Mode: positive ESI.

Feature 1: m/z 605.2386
471.2166:5 472.2272:4 473.2343:10 474.2414:9[C33H32NO2+] 475.2456:3 486.2034:3 499.2136:38 500.2169:17 501.2294:100 502.2336:44 503.2369:10 544.2126:6 545.2166:4[C33H29N4O4+ loss of C2H4O2] 546.2261:17 547.2319:7 603.2234:30 605.2396:95[C35H33N4O6+ precursor]
Ion formula probably C35H33N4O6+. Elutes at 527 s.
Possible structures for C35H32N4O6 [M+H]+ (probability): C=Cc1c(C)c2cc3nc(c4c5[nH]c(cc6nc(cc1[nH]2)C(C)=C6CC)c(C)c5C(=O)C4(O)C(=O)OC)C(C=CC(=O)O)=C3C (42%); none of these (58%)

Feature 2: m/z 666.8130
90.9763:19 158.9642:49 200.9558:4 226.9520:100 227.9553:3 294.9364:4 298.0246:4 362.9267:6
Likely inorganic or metal-containing ion. Elutes at 664 s.

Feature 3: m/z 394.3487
90.9784:4 134.0971:10[C9H12N+] 158.9628:7 322.2551:10[C23H32N+ loss of C5H12] 323.2609:10[C23H33N+•] 335.1898:5 394.3478:100[C28H44N+ precursor]
[M+H]+ of C28H43N; best candidate, uncertain: DODPA, CC(C)(C)CC(C)(C)c1ccc(Nc2ccc(C(C)(C)CC(C)(C)C)cc2)cc1. Elutes at 603 s.
Possible structures for C28H43N [M+H]+ (probability): DODPA, CC(C)(C)CC(C)(C)c1ccc(Nc2ccc(C(C)(C)CC(C)(C)C)cc2)cc1 (53%); none of these (47%)

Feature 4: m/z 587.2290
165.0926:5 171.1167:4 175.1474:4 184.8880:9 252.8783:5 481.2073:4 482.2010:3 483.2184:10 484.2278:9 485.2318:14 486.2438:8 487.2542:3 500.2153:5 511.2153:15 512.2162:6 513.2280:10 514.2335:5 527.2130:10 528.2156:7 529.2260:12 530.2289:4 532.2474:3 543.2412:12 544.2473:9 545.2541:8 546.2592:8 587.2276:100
Losses from the precursor: CO2 to 543.2412, C2H2O3 to 513.2280. Fragments with one fitting formula: 171.1167 C13H15+. No confident formula. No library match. Elutes at 557 s.

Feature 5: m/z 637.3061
147.1163:7[C11H15+] 239.0487:5 337.0239:27 393.0869:33[C15H23O8P2+] 394.0893:7 469.1102:6 525.1815:38[C25H35O8P2+] 526.1856:12 581.2427:100[C29H43O8P2+ loss of C4H8] 582.2468:30 583.2474:6 635.2501:3 637.2999:25[C33H51O8P2+ precursor]
Ion formula probably C33H51O8P2+. Elutes at 500 s.
Possible structures for C33H50O8P2 [M+H]+ (probability): CC(C)(C)c1ccc(OP2(=O)OCC3(CO2)COP(=O)(Oc2ccc(C(C)(C)C)cc2C(C)(C)C)OC3)c(C(C)(C)C)c1 (47%); none of these (53%)

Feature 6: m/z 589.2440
455.2245:2 456.2292:2 457.2363:3 458.2473:2[C33H32NO+] 482.2106:2 483.2194:8 484.2237:7[C29H30N3O4+] 485.2337:11 486.2407:6 487.2318:2 489.2287:2 499.2083:1 501.2268:2[C32H29N4O2+ loss of C3H4O3] 502.2378:2[C34H32NO3+ loss of CHN3O2] 511.2135:7[C33H27N4O2+ loss of C2H6O3] 512.2199:3 513.2279:12[C33H29N4O2+ loss of C2H4O3] 514.2323:5 527.2088:4[C33H27N4O3+ loss of C2H6O2] 528.2132:2 529.2225:9[C33H29N4O3+ loss of C2H4O2] 530.2294:3 543.2398:5[C34H31N4O3+ loss of CH2O2] 544.2424:2 545.2540:13[C34H33N4O3+ loss of CO2] 546.2585:4 587.2285:42 589.2446:100[C35H33N4O5+ precursor]
Ion formula probably C35H33N4O5+. Elutes at 518 s.
Possible structures for C35H32N4O5 [M+H]+ (probability): C=Cc1c(C)c2cc3nc(c4c5[nH]c(cc6nc(cc1[nH]2)C(C)=C6CC)c(C)c5C(=O)C4C(=O)OC)C(C=CC(=O)O)=C3C (47%); none of these (53%)

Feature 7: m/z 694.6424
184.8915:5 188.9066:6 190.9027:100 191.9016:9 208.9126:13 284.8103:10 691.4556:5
Likely inorganic or metal-containing ion. Elutes at 612 s.

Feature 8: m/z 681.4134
195.1008:3[C11H15O3+] 226.9506:3 449.2908:3 467.2920:6 527.3093:16 528.3171:5 529.3239:3 590.3527:3 603.3799:15 604.3838:7 621.3923:10[C40H54NaO4+ loss of C2H4O2] 622.3914:4 664.4112:4[C42H57NaO5+•] 679.3866:4 681.4125:100[C42H58NaO6+ precursor]
Composition C42H58NaO6+; not identified further. Elutes at 506 s.

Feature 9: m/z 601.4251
119.0843:8 121.1000:9 123.0813:7[C8H11O+] 133.1014:10[C10H13+] 135.0807:6[C9H11O+] 137.0950:7[C9H13O+] 145.1022:11[C11H13+] 147.0807:13[C10H11O+] 151.0756:7[C9H11O2+] 157.1016:9[C12H13+] 159.1170:13[C12H15+] 165.0910:56[C10H13O2+] 166.0947:7 169.1027:6 171.1172:6[C13H15+] 175.1481:6[C13H19+] 181.1223:10[C11H17O2+] 185.1315:6[C14H17+] 187.1481:7[C14H19+] 203.1441:22[C14H19O+] 207.1381:6[C13H19O2+] 221.1537:100[C14H21O2+] 222.1581:10 352.2406:6 491.3540:8[C33H47O3+] 499.2120:12 501.2270:8 601.4291:10[C40H57O4+ precursor]
Ion formula probably C40H57O4+. Elutes at 535 s.

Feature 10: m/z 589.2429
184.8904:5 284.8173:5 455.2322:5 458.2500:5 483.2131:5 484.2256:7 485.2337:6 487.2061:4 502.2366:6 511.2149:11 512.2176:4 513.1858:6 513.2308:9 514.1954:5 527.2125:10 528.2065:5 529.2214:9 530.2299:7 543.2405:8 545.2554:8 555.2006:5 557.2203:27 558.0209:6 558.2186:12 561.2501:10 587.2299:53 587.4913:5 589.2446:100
Losses from the precursor: CO to 561.2501, C2H4O2 to 529.2214. No confident formula. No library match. Elutes at 601 s.

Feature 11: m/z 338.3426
81.0692:40[C6H9+] 83.0848:93[C6H11+] 93.0693:31[C7H9+] 95.0852:69[C7H11+] 97.0644:52[C6H9O+] 97.1006:89[C7H13+] 100.0756:51[C5H10NO+] 107.0849:55[C8H11+] 109.1006:56[C8H13+] 111.0801:45[C7H11O+] 111.1162:33[C8H15+] 114.0914:54[C6H12NO+] 121.1007:78[C9H13+] 125.0964:39[C8H13O+] 128.1065:35[C7H14NO+] 135.1168:100[C10H15+] 139.1122:41[C9H15O+] 142.1220:32[C8H16NO+] 149.1324:81[C11H17+] 153.1278:20[C10H17O+] 156.1386:21[C9H18NO+] 163.1486:32[C12H19+] 170.1541:20[C10H20NO+] 177.1644:22[C13H21+] 296.3328:20[C20H42N+ loss of C2H2O] 303.3050:31[C22H39+ loss of H2O + NH3] 321.3151:35[C22H41O+ loss of NH3] 338.3436:76[C22H44NO+ precursor]
C22H44NO+; most likely C22H43NO as [M+H]+. No structure assigned. Elutes at 569 s.

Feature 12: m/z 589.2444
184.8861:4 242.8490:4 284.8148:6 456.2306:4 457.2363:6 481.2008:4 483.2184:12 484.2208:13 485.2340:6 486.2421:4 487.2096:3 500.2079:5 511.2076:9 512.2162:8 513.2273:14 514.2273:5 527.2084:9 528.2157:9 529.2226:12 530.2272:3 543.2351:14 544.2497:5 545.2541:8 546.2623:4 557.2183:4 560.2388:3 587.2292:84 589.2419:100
Ion formula probably C35H33N4O5+. Elutes at 559 s.

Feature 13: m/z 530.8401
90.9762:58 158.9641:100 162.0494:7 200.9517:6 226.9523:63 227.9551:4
Probably not a sample metabolite as such: salt cluster ion, C5H9O12Cl2Na7K+. Elutes at 659 s.

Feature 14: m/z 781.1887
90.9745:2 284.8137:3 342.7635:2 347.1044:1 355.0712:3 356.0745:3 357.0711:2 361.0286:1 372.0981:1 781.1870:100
Likely siloxane background ion. This scan alone may not settle the call. Elutes at 615 s.

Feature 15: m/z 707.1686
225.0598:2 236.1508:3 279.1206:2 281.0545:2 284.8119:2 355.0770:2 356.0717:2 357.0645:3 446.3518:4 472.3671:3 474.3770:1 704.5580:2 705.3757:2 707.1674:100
Likely siloxane background ion. This scan alone may not settle the call. Elutes at 584 s.

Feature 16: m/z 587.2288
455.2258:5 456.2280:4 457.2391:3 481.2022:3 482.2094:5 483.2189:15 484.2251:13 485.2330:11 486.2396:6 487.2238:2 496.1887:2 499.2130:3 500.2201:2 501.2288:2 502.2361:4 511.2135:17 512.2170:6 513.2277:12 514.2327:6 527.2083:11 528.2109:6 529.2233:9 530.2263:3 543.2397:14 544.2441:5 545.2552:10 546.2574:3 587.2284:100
Losses from the precursor: CO2 to 543.2397, C2H4O2 to 527.2083, C2H2O3 to 513.2277, C3H2O3 to 501.2288. Tentative formulas, best first: C34H35O9+ (score 0.17, explains 83%). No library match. Elutes at 526 s.

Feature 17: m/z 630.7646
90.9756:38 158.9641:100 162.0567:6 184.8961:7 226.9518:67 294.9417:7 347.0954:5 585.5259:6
Likely inorganic or metal-containing ion. Elutes at 652 s.

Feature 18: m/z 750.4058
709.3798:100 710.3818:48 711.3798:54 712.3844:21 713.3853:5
Tentative formulas, best first: C32H65NO16P+ (score 0.12, explains 88%). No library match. Elutes at 608 s.

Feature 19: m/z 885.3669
91.0558:7 119.0853:59[C9H11+] 120.0873:10 184.0766:5 190.9047:5 284.8138:7 285.8131:6 455.1013:6 495.1359:15 575.2858:5 649.2091:34 650.2109:7 689.2465:34 690.2357:11 691.2494:5 767.2907:50 768.2889:28 807.3143:35 808.3196:21 809.3300:10 882.5891:6 885.3690:100[C53H59O8P2+ precursor]
[M+H]+ of C53H58O8P2; best candidate, uncertain: CC(C)(c1ccccc1)c1ccc(OP2(=O)OCC3(CO2)COP(=O)(Oc2ccc(C(C)(C)c4ccccc4)cc2C(C)(C)c2ccccc2)OC3)c(C(C)(C)c2ccccc2)c1. Elutes at 561 s.
Possible structures for C53H58O8P2 [M+H]+ (probability): CC(C)(c1ccccc1)c1ccc(OP2(=O)OCC3(CO2)COP(=O)(Oc2ccc(C(C)(C)c4ccccc4)cc2C(C)(C)c2ccccc2)OC3)c(C(C)(C)c2ccccc2)c1 (53%); none of these (47%)

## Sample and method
Source: Kyphosus sandwicensis
Mass spectrometer: maXis
Preparation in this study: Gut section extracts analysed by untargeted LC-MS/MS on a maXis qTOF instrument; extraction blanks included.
Sample: treatment: Sargassum diet; material: gut (foregut or midgut); setting: farmed
Title: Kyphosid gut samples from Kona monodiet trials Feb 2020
